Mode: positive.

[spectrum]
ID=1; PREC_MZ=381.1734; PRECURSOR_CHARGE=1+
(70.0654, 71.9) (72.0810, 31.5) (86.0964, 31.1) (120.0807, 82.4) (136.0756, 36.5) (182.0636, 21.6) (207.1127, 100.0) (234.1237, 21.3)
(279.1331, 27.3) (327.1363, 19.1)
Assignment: By mass alone: 86.0964 C5H12N+, 72.0810 C4H10N+, 70.0654 C4H8N+. Often a marker: 86.0964 (leucine or isoleucine immonium), 70.0654 (proline immonium); isomers are possible. Elutes at 54 s.

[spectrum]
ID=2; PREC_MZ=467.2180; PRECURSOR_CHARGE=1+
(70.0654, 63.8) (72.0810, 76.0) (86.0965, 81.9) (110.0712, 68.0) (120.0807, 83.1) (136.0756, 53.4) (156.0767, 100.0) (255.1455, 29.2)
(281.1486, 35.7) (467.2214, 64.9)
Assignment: By mass alone: 86.0965 C5H12N+, 72.0810 C4H10N+, 70.0654 C4H8N+. Often a marker: 86.0965 (leucine or isoleucine immonium), 70.0654 (proline immonium); isomers are possible. Elutes at 54 s.

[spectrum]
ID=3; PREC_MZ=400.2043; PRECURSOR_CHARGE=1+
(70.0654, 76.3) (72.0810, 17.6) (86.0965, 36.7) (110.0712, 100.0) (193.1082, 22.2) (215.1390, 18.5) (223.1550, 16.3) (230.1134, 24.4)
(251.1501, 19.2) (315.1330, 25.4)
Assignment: By mass alone: 86.0965 C5H12N+, 72.0810 C4H10N+, 70.0654 C4H8N+. Often a marker: 86.0965 (leucine or isoleucine immonium), 70.0654 (proline immonium); isomers are possible. Elutes at 55 s.

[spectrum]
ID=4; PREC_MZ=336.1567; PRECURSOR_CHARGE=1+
(70.0654, 8.0)[C4H8N+] (72.0810, 23.3)[C4H10N+] (86.0965, 12.0)[C5H12N+] (87.0553, 9.7)[C3H7N2O+] (114.0913, 9.4)[C6H12NO+] (150.0583, 19.8)[C5H12NO2S+] (159.1128, 100.0)[C7H15N2O2+] (160.1163, 8.3)
(187.1075, 23.3)[C8H15N2O3+] (281.1489, 15.5)
Assignment: Best ion formula, uncertain: C13H26N3O5S+. This scan alone may not settle the call. Elutes at 55 s.
Possible structures for C13H25N3O5S [M+H]+ (probability): Ser-Val-Met, CSCCC(NC(=O)C(NC(=O)C(N)CO)C(C)C)C(=O)O 0.39 | none of these 0.61

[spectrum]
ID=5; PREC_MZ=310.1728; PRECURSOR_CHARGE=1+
(72.0810, 23.5)[C4H10N+] (84.0809, 22.5)[C5H10N+] (86.0965, 47.3)[C5H12N+] (117.0659, 18.4)[C4H9N2O2+] (120.0807, 71.1) (140.0681, 18.9)[C5H11NNaO2+] (166.0862, 52.3)[C9H12NO2+] (207.1126, 18.8)[C11H15N2O2+]
(211.1052, 61.4)[C8H16N2NaO3+] (310.1728, 100.0)[C13H25N3NaO4+ precursor]
Assignment: Ion C13H25N3NaO4+, likely [M+Na]+ of C13H25N3O4; structure open. Elutes at 55 s.

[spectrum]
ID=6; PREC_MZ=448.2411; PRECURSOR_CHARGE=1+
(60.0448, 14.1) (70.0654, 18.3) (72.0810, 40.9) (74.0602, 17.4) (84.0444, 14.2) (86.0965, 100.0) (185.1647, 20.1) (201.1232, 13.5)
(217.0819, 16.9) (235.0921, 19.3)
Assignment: By mass alone: 86.0965 C5H12N+, 84.0444 C4H6NO+, 74.0602 C3H8NO+, 72.0810 C4H10N+, 70.0654 C4H8N+, 60.0448 C2H6NO+. Often a marker: 86.0965 (leucine or isoleucine immonium), 70.0654 (proline immonium); isomers are possible. Elutes at 56 s.

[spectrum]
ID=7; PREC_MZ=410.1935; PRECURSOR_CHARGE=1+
(70.0654, 24.7)[C4H8N+] (72.0810, 25.0)[C4H10N+] (86.0965, 82.8)[C5H12N+] (120.0807, 83.1) (136.0756, 100.0) (188.0704, 54.5)[C11H10NO2+] (205.0970, 19.1)[C11H13N2O2+] (235.1071, 18.9)[C12H15N2O3+]
(249.1594, 45.8)[C14H21N2O2+] (297.1144, 16.1)
Assignment: Ion C19H28N3O7+, likely [M+H]+ of C19H27N3O7; structure open. This scan alone may not settle the call. Elutes at 56 s.
Possible structures for C19H27N3O7 [M+H]+ (probability): Leu-Tyr-Asp, CC(C)CC(N)C(=O)NC(Cc1ccc(O)cc1)C(=O)NC(CC(=O)O)C(=O)O 0.18 | Ile-Tyr-Asp, CCC(C)C(N)C(=O)NC(Cc1ccc(O)cc1)C(=O)NC(CC(=O)O)C(=O)O 0.05 | none of these 0.77

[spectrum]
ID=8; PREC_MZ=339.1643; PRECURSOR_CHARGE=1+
(72.0810, 15.4)[C4H10N+] (86.0965, 21.5)[C5H12N+] (120.0807, 100.0) (121.0841, 10.7) (147.0763, 9.8)[C5H11N2O3+] (159.1127, 13.0)[C7H15N2O2+] (166.0862, 12.7)[C9H12NO2+] (191.1177, 44.8)[C11H15N2O+]
(226.0797, 26.0)[C7H13N3NaO4+] (339.1636, 37.5)[C13H24N4NaO5+ precursor]
Assignment: Ion C13H24N4NaO5+, likely [M+Na]+ of C13H24N4O5; structure open. Elutes at 56 s.

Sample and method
Species: Mus musculus
Instrument: Q Exactive
Strain: C57BL/6N
Method: C18 UHPLC, Q Exactive, positive mode
Material: feces
Dataset: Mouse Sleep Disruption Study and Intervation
Keywords: Sleep Disruption
Accession: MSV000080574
